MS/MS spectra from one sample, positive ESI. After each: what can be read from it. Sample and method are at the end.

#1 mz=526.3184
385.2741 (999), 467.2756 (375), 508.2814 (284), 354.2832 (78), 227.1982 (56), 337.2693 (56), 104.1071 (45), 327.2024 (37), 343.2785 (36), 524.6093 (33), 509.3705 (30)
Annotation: Tentative composition C28H48NO6S+. This spectrum alone may not be enough to confirm it. Elutes at 1.3 min.
Peak assignments: 354.2832 C21H40NOS+; 385.2741 C25H37O3+

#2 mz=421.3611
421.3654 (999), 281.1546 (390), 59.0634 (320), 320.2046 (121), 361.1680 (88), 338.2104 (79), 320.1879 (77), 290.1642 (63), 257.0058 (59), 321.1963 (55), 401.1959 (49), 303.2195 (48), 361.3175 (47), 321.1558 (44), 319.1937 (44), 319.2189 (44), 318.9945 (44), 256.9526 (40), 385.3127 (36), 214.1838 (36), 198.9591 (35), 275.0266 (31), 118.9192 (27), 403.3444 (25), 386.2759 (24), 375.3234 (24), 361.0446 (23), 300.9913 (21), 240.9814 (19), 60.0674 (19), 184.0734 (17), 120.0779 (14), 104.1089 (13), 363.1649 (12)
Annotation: The ion is C22H49N2O5+. Another ion of the same compound would help confirm this. Elutes at 1.9 min.

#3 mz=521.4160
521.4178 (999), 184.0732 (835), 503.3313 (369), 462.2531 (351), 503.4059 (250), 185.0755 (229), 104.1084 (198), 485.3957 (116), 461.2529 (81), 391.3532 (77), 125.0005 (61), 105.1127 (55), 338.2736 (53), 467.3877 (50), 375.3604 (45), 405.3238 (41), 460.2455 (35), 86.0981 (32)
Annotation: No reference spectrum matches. No formula scored well. Mass differences fit 2 H2O to 485.3957. Low-mass fragments fit 104.1084 C5H14NO+. Often a marker: 104.1084 (choline); isomers are possible. Elutes at 1.6 min.

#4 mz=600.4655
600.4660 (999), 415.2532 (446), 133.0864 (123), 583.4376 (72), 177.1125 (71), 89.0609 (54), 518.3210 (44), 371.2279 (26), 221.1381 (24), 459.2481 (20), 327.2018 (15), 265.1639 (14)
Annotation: [M+NH4]+ of C30H62O10; a weak lead is Polidocanol, CCCCCCCCCCCCOCCOCCOCCOCCOCCOCCOCCOCCOCCO or something close to it. Class: Organooxygen compounds. Elutes at 1.6 min.
Structure candidates for C30H62O10 [M+NH4]+, most likely first: Polidocanol, CCCCCCCCCCCCOCCOCCOCCOCCOCCOCCOCCOCCOCCO 66%; CCCCCCCCCCC(C)OCCOCCOCCOCCOCCOCCOCCOCCOCCO (in silico) 3%; not listed 31%
Peak assignments: 89.0609 C4H9O2+; 133.0864 C6H13O3+; 177.1125 C8H17O4+; 221.1381 C10H21O5+; 371.2279 C16H35O9+; 415.2532 C18H39O10+; 600.4660 C30H66NO10+ precursor

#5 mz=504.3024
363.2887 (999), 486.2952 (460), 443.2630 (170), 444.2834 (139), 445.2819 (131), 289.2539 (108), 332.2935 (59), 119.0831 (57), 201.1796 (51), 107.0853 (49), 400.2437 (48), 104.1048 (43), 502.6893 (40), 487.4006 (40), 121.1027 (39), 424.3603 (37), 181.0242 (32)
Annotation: Probably LPE 20:3, C25H46NO7P, as [M+H]+. Elutes at 1.6 min.
Peak assignments: 107.0853 C8H11+; 289.2539 C20H33O+; 332.2935 C22H38NO+; 363.2887 C23H39O3+; 486.2952 C25H45NO6P+

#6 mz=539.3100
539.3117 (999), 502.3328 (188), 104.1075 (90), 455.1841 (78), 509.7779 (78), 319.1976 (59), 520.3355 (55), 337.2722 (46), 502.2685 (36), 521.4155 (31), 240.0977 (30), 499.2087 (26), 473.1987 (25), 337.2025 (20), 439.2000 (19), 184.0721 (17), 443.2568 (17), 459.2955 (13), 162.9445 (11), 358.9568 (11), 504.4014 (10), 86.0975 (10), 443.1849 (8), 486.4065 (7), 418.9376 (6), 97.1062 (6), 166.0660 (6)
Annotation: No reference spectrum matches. No formula scored well. Low-mass fragments fit 104.1075 C5H14NO+, 86.0975 C5H12N+. Often a marker: 104.1075 (choline); isomers are possible. Elutes at 1.3 min.

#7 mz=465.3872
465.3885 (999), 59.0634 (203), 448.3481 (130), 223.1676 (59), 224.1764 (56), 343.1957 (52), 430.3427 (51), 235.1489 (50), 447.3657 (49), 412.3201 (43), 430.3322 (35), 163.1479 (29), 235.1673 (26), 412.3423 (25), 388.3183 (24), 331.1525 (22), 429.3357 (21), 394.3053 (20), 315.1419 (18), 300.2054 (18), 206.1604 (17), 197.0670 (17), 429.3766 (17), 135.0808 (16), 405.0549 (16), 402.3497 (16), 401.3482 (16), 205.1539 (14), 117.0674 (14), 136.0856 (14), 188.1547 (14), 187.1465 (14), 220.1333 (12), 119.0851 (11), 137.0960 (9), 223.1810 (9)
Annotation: The ion is C24H53N2O6+. Another ion of the same compound would help confirm this. Elutes at 1.8 min.

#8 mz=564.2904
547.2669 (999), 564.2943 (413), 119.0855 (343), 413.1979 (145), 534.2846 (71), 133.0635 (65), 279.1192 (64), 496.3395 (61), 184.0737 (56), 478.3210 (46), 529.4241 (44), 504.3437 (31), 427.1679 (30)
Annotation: Tentative composition C33H42NO7+. Elutes at 1.5 min.
Peak assignments: 119.0855 C9H11+; 279.1192 C22H15+; 413.1979 C24H29O6+; 534.2846 C32H40NO6+; 547.2669 C33H39O7+; 564.2943 C33H42NO7+ precursor

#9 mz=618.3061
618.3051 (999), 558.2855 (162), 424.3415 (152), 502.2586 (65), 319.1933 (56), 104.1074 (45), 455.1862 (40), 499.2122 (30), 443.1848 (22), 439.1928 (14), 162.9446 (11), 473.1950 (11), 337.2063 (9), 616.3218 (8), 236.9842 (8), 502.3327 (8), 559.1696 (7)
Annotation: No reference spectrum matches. No formula scored well. Mass differences fit C2H4O2 to 558.2855. Low-mass fragments fit 104.1074 C5H14NO+. Often a marker: 104.1074 (choline); isomers are possible. Elutes at 1.3 min.

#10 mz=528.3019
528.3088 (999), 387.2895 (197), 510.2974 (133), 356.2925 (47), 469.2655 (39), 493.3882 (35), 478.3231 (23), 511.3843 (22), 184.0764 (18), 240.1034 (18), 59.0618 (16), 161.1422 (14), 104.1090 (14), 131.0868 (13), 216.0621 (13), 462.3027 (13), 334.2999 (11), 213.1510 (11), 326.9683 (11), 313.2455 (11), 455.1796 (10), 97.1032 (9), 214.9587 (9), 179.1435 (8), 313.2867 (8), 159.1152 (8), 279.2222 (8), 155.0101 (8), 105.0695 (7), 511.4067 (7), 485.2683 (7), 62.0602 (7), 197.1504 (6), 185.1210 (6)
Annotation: Tentative composition C27H47NO7P+. Class: Glycerophospholipids. This scan alone may not settle the call. Elutes at 1.5 min.
Peak assignments: 131.0868 C10H11+; 179.1435 C12H19O+; 184.0764 C12H10NO+; 216.0621 C5H15NO6P+; 240.1034 C15H14NO2+; 387.2895 C25H39O3+; 462.3027 C23H45NO6P+; 510.2974 C27H45NO6P+; 528.3088 C27H47NO7P+ precursor

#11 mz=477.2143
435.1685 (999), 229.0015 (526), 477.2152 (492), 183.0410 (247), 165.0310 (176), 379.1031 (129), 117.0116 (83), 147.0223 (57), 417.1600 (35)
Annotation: Tentative composition C22H39O7P2+. Class: Benzene and substituted derivatives. Elutes at 1.8 min.
Peak assignments: 165.0310 C5H10O4P+; 229.0015 C5H11O6P2+; 435.1685 C19H33O7P2+; 477.2152 C22H39O7P2+ precursor

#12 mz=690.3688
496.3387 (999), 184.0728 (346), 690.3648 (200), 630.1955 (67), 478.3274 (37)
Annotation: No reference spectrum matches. Ranked ion formulas (unconfirmed): C30H62NO12P2+, score 0.11. Elutes at 1.5 min.

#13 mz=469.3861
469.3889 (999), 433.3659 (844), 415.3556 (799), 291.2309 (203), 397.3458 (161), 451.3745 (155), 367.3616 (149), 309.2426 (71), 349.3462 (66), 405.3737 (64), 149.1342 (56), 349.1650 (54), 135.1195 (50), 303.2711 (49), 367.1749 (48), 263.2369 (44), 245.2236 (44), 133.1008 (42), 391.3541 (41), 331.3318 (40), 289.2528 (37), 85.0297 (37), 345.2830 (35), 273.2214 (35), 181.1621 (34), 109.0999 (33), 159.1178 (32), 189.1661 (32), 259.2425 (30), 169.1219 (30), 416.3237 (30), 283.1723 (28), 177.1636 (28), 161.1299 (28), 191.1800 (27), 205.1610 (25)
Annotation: C28H53O5+; most likely C28H52O5 as [M+H]+. No structure assigned. Elutes at 1.6 min.
Peak assignments: 85.0297 C4H5O2+; 133.1008 C10H13+; 263.2369 C18H31O+; 309.2426 C19H33O3+; 349.3462 C24H45O+; 397.3458 C28H45O+; 405.3737 C27H49O2+; 415.3556 C28H47O2+; 433.3659 C28H49O3+; 469.3889 C28H53O5+ precursor

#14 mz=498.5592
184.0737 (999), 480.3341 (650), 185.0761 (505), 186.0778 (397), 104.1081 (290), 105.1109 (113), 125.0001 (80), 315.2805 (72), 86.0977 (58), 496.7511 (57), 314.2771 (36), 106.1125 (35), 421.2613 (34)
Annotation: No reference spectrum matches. No formula scored well. Low-mass fragments fit 104.1081 C5H14NO+, 86.0977 C5H12N+. Often a marker: 104.1081 (choline); isomers are possible. Elutes at 1.6 min.

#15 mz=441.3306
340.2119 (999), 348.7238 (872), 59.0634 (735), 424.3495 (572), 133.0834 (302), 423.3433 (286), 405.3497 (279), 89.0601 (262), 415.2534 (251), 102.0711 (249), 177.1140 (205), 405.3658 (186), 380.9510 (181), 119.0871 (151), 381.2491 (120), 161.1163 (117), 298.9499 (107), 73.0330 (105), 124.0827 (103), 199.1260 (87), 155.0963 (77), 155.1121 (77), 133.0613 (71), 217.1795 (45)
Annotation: Tentative composition C24H45N2O5+. Another ion of the same compound would help confirm this. Elutes at 1.3 min.

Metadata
Run details: run type: pooled QC; method: positive ion mode
Study: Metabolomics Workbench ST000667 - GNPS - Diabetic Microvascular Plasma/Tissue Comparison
